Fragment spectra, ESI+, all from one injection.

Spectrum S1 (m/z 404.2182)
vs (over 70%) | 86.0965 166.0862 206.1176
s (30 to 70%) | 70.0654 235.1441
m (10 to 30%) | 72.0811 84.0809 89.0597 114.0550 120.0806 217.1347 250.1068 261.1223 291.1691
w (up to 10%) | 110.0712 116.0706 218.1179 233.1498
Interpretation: Small ions: 120.0806 C8H10N+, 116.0706 C5H10NO2+, 114.0550 C5H8NO2+, 110.0712 C5H8N3+, 89.0597 C4H9O2+, 86.0965 C5H12N+, 84.0809 C5H10N+, 72.0811 C4H10N+, 70.0654 C4H8N+. Often a marker: 89.0597 (polyethylene glycol unit), 86.0965 (leucine or isoleucine immonium), 84.0809 (lysine or pipecolate immonium); isomers are possible. Formula candidates: C21H30N3O5+ (score 0.20, explains 93%). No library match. Retention time: 3.0 min.

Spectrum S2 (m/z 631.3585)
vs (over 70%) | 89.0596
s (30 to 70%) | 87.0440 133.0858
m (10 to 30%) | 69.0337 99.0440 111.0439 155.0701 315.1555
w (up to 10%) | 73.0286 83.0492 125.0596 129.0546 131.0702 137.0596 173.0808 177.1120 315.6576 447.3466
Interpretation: Small ions: 173.0808 C8H13O4+, 155.0701 C8H11O3+, 131.0702 C6H11O3+, 125.0596 C7H9O2+, 111.0439 C6H7O2+, 99.0440 C5H7O2+, 89.0596 C4H9O2+, 87.0440 C4H7O2+, 83.0492 C5H7O+, 73.0286 C3H5O2+, 69.0337 C4H5O+. Often a marker: 89.0596 (polyethylene glycol unit); isomers are possible. Formula candidates: C34H51N2O9+ (score 0.18, explains 96%). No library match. Retention time: 3.0 min.

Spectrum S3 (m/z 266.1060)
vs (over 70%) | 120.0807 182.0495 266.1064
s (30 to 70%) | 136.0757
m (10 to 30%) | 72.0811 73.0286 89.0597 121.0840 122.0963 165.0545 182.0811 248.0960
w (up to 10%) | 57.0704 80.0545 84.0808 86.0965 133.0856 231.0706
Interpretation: [M+H]+ of C11H15N5OS; best candidate, uncertain: CSc1nc(NCC=C(C)CO)c2[nH]cnc2n1. A better scan would help confirm this. (p = 0.52). Retention time: 3.0 min.
Chance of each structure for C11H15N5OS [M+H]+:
CSc1nc(NCC=C(C)CO)c2[nH]cnc2n1: 52%
not listed: 48%
Peak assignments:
266.1064 precursor
248.0960 C11H14N5S+
231.0706 C11H11N4S+
182.0495 C6H8N5S+
136.0757 C8H10NO+
122.0963 C8H12N+
120.0807 C8H10N+
86.0965 C5H12N+
84.0808 C5H10N+
72.0811 C4H10N+
57.0704 C4H9+

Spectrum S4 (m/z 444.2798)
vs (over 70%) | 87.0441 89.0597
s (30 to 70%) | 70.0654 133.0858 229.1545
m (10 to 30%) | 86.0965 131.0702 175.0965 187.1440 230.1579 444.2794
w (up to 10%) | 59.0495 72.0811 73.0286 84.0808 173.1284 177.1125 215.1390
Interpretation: Ion formula probably C19H42NO10+. (p = 0.56). Retention time: 3.0 min.
Peak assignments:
444.2794 precursor
177.1125 C8H17O4+
175.0965 C8H15O4+
131.0702 C6H11O3+
89.0597 C4H9O2+
87.0441 C4H7O2+
73.0286 C3H5O2+
59.0495 C3H7O+

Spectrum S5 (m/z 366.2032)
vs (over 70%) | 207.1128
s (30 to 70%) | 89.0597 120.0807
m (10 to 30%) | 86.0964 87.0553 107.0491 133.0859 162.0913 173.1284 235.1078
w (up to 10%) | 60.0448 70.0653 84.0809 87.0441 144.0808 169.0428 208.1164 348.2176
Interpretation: C18H28N3O5+; most likely C18H27N3O5 as [M+H]+. No structure assigned. (p = 0.94). Retention time: 3.1 min.
Chance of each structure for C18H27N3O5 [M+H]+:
Ser-Phe-Leu, CC(C)CC(NC(=O)C(Cc1ccccc1)NC(=O)C(N)CO)C(=O)O: 20%
Ser-Phe-Ile, CCC(C)C(NC(=O)C(Cc1ccccc1)NC(=O)C(N)CO)C(=O)O: 14%
not listed: 66%
Peak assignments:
235.1078 C12H15N2O3+
207.1128 C11H15N2O2+
173.1284 C8H17N2O2+
162.0913 C10H12NO+
144.0808 C10H10N+
120.0807 C8H10N+
107.0491 C7H7O+
87.0553 C3H7N2O+
87.0441 C4H7O2+
86.0964 C5H12N+
84.0809 C5H10N+
70.0653 C4H8N+
60.0448 C2H6NO+

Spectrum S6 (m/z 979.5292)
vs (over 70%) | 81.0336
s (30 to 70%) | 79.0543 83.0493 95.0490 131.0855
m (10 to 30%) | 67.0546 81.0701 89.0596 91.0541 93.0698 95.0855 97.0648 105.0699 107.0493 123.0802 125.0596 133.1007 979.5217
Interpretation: Small ions: 131.0855 C10H11+, 125.0596 C7H9O2+, 123.0802 C8H11O+, 107.0493 C7H7O+, 105.0699 C8H9+, 97.0648 C6H9O+, 95.0855 C7H11+, 95.0490 C6H7O+, 93.0698 C7H9+, 91.0541 C7H7+, 89.0596 C4H9O2+, 83.0493 C5H7O+, 81.0701 C6H9+, 81.0336 C5H5O+, 79.0543 C6H7+, 67.0546 C5H7+. Often a marker: 91.0541 (benzyl or tropylium), 89.0596 (polyethylene glycol unit); isomers are possible. No confident formula. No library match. Retention time: 3.3 min.

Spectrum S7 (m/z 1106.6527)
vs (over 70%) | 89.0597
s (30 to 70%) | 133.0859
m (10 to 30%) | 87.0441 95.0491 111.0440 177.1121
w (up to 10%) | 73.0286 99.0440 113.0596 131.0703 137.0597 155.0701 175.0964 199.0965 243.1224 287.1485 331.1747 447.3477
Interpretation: C48H100NO26+; most likely C24H48O13 as [2M+NH4]+. No structure assigned. Another ion of the same compound would help confirm this. (p = 0.77). Retention time: 3.4 min.
Peak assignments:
331.1747 C16H27O7+
287.1485 C14H23O6+
243.1224 C12H19O5+
177.1121 C8H17O4+
155.0701 C8H11O3+
137.0597 C8H9O2+
131.0703 C6H11O3+
113.0596 C6H9O2+
111.0440 C6H7O2+
99.0440 C5H7O2+
95.0491 C6H7O+
89.0597 C4H9O2+
87.0441 C4H7O2+
73.0286 C3H5O2+

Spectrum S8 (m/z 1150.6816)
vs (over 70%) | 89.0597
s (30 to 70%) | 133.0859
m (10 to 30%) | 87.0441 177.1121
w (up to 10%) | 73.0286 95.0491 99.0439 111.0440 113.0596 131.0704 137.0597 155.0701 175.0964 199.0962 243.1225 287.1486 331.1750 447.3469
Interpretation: Small ions: 155.0701 C8H11O3+, 111.0440 C6H7O2+, 95.0491 C6H7O+, 89.0597 C4H9O2+, 87.0441 C4H7O2+, 73.0286 C3H5O2+. Often a marker: 89.0597 (polyethylene glycol unit); isomers are possible. No confident formula. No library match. Retention time: 3.5 min.

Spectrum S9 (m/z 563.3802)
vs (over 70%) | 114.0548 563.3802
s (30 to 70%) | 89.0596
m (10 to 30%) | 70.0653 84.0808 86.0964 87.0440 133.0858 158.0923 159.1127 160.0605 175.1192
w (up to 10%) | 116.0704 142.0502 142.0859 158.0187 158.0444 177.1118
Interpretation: Small ions: 160.0605 C6H10NO4+, 159.1127 C7H15N2O2+, 158.0923 C6H12N3O2+, 142.0502 C6H8NO3+, 116.0704 C5H10NO2+, 114.0548 C5H8NO2+, 89.0596 C4H9O2+, 87.0440 C4H7O2+, 86.0964 C5H12N+, 84.0808 C5H10N+, 70.0653 C4H8N+. Often a marker: 89.0596 (polyethylene glycol unit), 84.0808 (lysine or pipecolate immonium), 70.0653 (proline immonium); isomers are possible. Formula candidates: C30H51N4O6+ (score 0.25, explains 96%). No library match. Retention time: 3.6 min.

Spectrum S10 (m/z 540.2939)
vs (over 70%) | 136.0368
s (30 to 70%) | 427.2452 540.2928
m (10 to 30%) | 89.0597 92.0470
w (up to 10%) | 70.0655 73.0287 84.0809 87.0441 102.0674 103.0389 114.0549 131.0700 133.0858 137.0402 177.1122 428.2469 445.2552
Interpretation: Small ions: 114.0549 C5H8NO2+, 89.0597 C4H9O2+, 87.0441 C4H7O2+. Formula candidates: C24H47NO10P+ (score 0.18, explains 94%). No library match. Retention time: 3.6 min.

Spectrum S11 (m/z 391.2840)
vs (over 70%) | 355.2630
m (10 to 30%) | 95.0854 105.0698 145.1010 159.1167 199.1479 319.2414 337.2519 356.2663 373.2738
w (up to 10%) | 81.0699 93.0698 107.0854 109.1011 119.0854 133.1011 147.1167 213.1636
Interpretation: C24H39O4+; most likely C24H38O4 as [M+H]+. No structure assigned. (p = 0.78). Retention time: 3.7 min.
Chance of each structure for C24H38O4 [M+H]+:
3alpha,12beta-Dihydroxy-5beta-chol-9(11)-en-24-oic Acid, CC(CCC(=O)O)C1CCC2C3CCC4CC(O)CCC4(C)C3=CC(O)C12C: 15%
3beta-Hydroxy-11-oxo-5beta-cholan-24-oic Acid, CC(CCC(=O)O)C1CCC2C3CCC4CC(O)CCC4(C)C3C(=O)CC12C: 8%
3alpha,7beta-Dihydroxy-5beta-chol-22-en-24-oic Acid, CC(C=CC(=O)O)C1CCC2C3C(O)CC4CC(O)CCC4(C)C3CCC12C: 6%
7beta-Hydroxy-12-oxo-5beta-cholan-24-oic Acid, CC(CCC(=O)O)C1CCC2C3C(O)CC4CCCCC4(C)C3CC(=O)C12C: 5%
3beta,6beta-Dihydroxychol-4-en-24-oic Acid, CC(CCC(=O)O)C1CCC2C3CC(O)C4=CC(O)CCC4(C)C3CCC12C: 4%
not listed: 62%
Peak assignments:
373.2738 C24H37O3+
355.2630 C24H35O2+
337.2519 C24H33O+
319.2414 C24H31+
213.1636 C16H21+
199.1479 C15H19+
159.1167 C12H15+
147.1167 C11H15+
145.1010 C11H13+
119.0854 C9H11+
109.1011 C8H13+
107.0854 C8H11+
105.0698 C8H9+
95.0854 C7H11+
93.0698 C7H9+
81.0699 C6H9+

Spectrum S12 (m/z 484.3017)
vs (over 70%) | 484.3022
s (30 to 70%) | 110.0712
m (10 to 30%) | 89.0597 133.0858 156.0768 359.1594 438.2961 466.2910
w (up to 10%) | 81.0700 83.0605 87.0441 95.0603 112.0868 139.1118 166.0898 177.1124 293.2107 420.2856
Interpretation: C24H42N3O7+; most likely C24H41N3O7 as [M+H]+. No structure assigned. Class: Carboxylic acids and derivatives. A better scan would help confirm this. (p = 0.73). Retention time: 3.8 min.
Peak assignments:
484.3022 precursor
466.2910 C24H40N3O6+
438.2961 C23H40N3O5+
420.2856 C23H38N3O4+
293.2107 C18H29O3+
156.0768 C6H10N3O2+
139.1118 C9H15O+
112.0868 C5H10N3+
110.0712 C5H8N3+
95.0603 C5H7N2+
87.0441 C4H7O2+
83.0605 C4H7N2+
81.0700 C6H9+

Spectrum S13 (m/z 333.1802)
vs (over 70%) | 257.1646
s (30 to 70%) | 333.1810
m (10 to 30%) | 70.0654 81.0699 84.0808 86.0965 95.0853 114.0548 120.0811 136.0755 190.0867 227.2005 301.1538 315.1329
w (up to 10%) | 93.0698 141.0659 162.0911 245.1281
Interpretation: C18H25N2O4+; most likely C18H24N2O4 as [M+H]+. No structure assigned. A better scan would help confirm this. (p = 0.91). Retention time: 3.9 min.
Peak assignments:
333.1810 precursor
301.1538 C17H21N2O3+
257.1646 C16H21N2O+
245.1281 C14H17N2O2+
190.0867 C11H12NO2+
162.0911 C10H12NO+
141.0659 C6H9N2O2+
136.0755 C8H10NO+
120.0811 C8H10N+
114.0548 C5H8NO2+
95.0853 C7H11+
93.0698 C7H9+
86.0965 C5H12N+
84.0808 C5H10N+
81.0699 C6H9+
70.0654 C4H8N+

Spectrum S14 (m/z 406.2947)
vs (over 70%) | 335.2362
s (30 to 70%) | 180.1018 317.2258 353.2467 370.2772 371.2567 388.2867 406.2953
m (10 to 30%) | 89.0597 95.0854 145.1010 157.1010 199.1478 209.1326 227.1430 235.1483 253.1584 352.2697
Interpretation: C24H40NO4+; most likely C24H39NO4 as [M+H]+. No structure assigned. Class: Steroids and steroid derivatives. (p = 0.83). Retention time: 3.9 min.
Chance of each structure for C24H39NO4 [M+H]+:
CC(CCC(N)=O)C1CCC2C3C(=O)CC4CC(O)CCC4(C)C3CC(O)C12C (in silico): 15%
not listed: 85%
Peak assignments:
406.2953 precursor
371.2567 C24H35O3+
353.2467 C24H33O2+
335.2362 C24H31O+
317.2258 C24H29+
209.1326 C16H17+
199.1478 C15H19+
180.1018 C10H14NO2+
157.1010 C12H13+
145.1010 C11H13+
95.0854 C7H11+

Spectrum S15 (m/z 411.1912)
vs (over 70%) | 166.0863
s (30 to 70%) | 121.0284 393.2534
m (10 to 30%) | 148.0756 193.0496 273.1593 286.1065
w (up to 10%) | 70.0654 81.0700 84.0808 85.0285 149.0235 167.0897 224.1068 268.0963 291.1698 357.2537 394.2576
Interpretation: C23H27N2O5+; most likely C23H26N2O5 as [M+H]+. No structure assigned. (p = 0.78). Retention time: 3.9 min.
Peak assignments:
291.1698 C16H23N2O3+
286.1065 C16H16NO4+
273.1593 C16H21N2O2+
268.0963 C16H14NO3+
224.1068 C15H14NO+
193.0496 C10H9O4+
166.0863 C9H12NO2+
149.0235 C8H5O3+
148.0756 C9H10NO+
121.0284 C7H5O2+
84.0808 C5H10N+
70.0654 C4H8N+

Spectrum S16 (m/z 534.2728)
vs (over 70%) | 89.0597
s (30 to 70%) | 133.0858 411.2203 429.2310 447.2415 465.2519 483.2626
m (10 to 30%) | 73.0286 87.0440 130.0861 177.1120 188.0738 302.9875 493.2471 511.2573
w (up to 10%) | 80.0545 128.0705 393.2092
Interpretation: Ion formula probably C25H44NO9S+. (p = 0.53). Retention time: 4.0 min.
Peak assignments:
493.2471 C23H41O9S+
465.2519 C22H41O8S+
447.2415 C22H39O7S+
429.2310 C22H37O6S+
411.2203 C22H35O5S+
393.2092 C22H33O4S+
188.0738 C8H14NO2S+
177.1120 C8H17O4+
130.0861 C6H12NO2+
128.0705 C6H10NO2+
89.0597 C4H9O2+
87.0440 C4H7O2+
73.0286 C3H5O2+

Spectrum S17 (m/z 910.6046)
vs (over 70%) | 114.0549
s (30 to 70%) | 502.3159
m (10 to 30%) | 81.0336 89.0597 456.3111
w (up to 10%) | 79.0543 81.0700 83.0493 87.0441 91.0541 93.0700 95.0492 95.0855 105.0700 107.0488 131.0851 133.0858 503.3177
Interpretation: Small ions: 131.0851 C10H11+, 114.0549 C5H8NO2+, 105.0700 C8H9+, 95.0492 C6H7O+, 91.0541 C7H7+, 89.0597 C4H9O2+, 83.0493 C5H7O+, 81.0700 C6H9+, 81.0336 C5H5O+, 79.0543 C6H7+. No confident formula. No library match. Retention time: 4.0 min.

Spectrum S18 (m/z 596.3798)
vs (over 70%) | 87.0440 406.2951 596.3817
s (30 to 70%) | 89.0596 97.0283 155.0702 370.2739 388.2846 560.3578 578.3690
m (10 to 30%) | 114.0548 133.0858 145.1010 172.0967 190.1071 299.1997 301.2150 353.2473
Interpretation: Mass differences fit H2O to 578.3690, 2 H2O to 560.3578. Formula candidates: C32H54NO9+ (score 0.86, explains 95%). If C32H54NO9+: fragments: 578.3690 C32H52NO8+, 560.3578 C32H50NO7+, 406.2951 C24H40NO4+, 388.2846 C24H38NO3+, 370.2739 C24H36NO2+, 301.2150 C20H29O2+, 299.1997 C20H27O2+, 190.1071 C8H16NO4+, 172.0967 C8H14NO3+, 155.0702 C8H11O3+, 145.1010 C11H13+, 114.0548 C5H8NO2+, 97.0283 C5H5O2+, 87.0440 C4H7O2+. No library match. Retention time: 4.0 min.

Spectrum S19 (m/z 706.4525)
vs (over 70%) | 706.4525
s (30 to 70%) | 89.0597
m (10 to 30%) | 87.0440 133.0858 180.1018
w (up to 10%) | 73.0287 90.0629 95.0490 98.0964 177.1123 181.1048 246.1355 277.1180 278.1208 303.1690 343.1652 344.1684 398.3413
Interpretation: Small ions: 98.0964 C6H12N+, 95.0490 C6H7O+, 89.0597 C4H9O2+, 87.0440 C4H7O2+, 73.0287 C3H5O2+. Often a marker: 89.0597 (polyethylene glycol unit); isomers are possible. No confident formula. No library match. Retention time: 4.0 min.

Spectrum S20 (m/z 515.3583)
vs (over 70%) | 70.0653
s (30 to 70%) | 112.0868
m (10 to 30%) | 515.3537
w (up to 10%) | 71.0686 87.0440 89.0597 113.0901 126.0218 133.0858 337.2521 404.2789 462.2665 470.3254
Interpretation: Small ions: 112.0868 C5H10N3+, 70.0653 C4H8N+. Often a marker: 70.0653 (proline immonium); isomers are possible. Formula candidates: C29H47N4O4+ (score 0.24, explains 87%). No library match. Retention time: 4.0 min.

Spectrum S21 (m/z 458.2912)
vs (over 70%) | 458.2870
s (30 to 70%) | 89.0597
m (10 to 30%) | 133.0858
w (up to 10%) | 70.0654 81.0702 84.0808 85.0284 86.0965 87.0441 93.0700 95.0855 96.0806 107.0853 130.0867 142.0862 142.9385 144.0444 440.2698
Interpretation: Small ions: 142.0862 C7H12NO2+, 130.0867 C6H12NO2+, 107.0853 C8H11+, 96.0806 C6H10N+, 95.0855 C7H11+, 93.0700 C7H9+, 89.0597 C4H9O2+, 87.0441 C4H7O2+, 86.0965 C5H12N+, 85.0284 C4H5O2+, 84.0808 C5H10N+, 81.0702 C6H9+, 70.0654 C4H8N+. Often a marker: 89.0597 (polyethylene glycol unit), 86.0965 (leucine or isoleucine immonium), 84.0808 (lysine or pipecolate immonium); isomers are possible. No confident formula. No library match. Retention time: 4.0 min.

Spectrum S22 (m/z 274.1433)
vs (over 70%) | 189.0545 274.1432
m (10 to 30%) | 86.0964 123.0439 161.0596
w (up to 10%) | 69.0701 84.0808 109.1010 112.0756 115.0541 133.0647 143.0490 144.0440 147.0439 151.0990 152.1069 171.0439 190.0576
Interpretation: [M+H]+ of C16H19NO3; best candidate, uncertain: O=C(C=CC=Cc1ccc(O)c(O)c1)N1CCCCC1. Class: Piperidines. (p = 0.66). Retention time: 4.0 min.
Chance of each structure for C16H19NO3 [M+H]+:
O=C(C=CC=Cc1ccc(O)c(O)c1)N1CCCCC1: 66%
not listed: 34%
Peak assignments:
274.1432 precursor
189.0545 C11H9O3+
171.0439 C11H7O2+
161.0596 C10H9O2+
152.1069 C9H14NO+
147.0439 C9H7O2+
133.0647 C9H9O+
123.0439 C7H7O2+
112.0756 C6H10NO+
86.0964 C5H12N+
84.0808 C5H10N+
69.0701 C5H9+

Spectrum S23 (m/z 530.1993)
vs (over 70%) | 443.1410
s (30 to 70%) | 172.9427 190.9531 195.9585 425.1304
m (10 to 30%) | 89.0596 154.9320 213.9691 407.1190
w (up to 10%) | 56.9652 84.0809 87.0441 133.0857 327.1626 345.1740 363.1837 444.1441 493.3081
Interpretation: Small ions: 89.0596 C4H9O2+. No confident formula. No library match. Retention time: 4.1 min.

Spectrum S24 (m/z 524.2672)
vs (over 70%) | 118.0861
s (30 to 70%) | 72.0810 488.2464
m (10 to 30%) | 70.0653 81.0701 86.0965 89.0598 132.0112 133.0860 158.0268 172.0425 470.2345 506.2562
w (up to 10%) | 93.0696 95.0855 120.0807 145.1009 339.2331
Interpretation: Ion formula probably C27H42NO7S+. (p = 0.62). Retention time: 4.1 min.
Peak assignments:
506.2562 C27H40NO6S+
488.2464 C27H38NO5S+
470.2345 C27H36NO4S+
339.2331 C23H31O2+
172.0425 C7H10NO2S+
158.0268 C6H8NO2S+
145.1009 C11H13+
132.0112 C4H6NO2S+
120.0807 C8H10N+
118.0861 C5H12NO2+
95.0855 C7H11+
93.0696 C7H9+
86.0965 C5H12N+
81.0701 C6H9+
72.0810 C4H10N+
70.0653 C4H8N+

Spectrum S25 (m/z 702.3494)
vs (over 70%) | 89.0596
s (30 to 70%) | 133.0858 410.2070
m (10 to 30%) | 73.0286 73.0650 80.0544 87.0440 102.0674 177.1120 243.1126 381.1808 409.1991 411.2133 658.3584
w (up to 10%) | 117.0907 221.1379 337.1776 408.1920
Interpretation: Mass differences fit CO2 to 658.3584. Small ions: 117.0907 C6H13O2+, 89.0596 C4H9O2+, 87.0440 C4H7O2+, 73.0650 C4H9O+, 73.0286 C3H5O2+. Often a marker: 89.0596 (polyethylene glycol unit); isomers are possible. No confident formula. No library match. Retention time: 4.1 min.

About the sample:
Source: Homo sapiens
Acquired on: Q Exactive
Study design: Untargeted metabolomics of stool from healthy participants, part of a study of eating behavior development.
This injection: clinical group: healthy; material: stool; extract: ethanol-water (9:1); method: C18 RP-UHPLC, Q Exactive, positive mode
Data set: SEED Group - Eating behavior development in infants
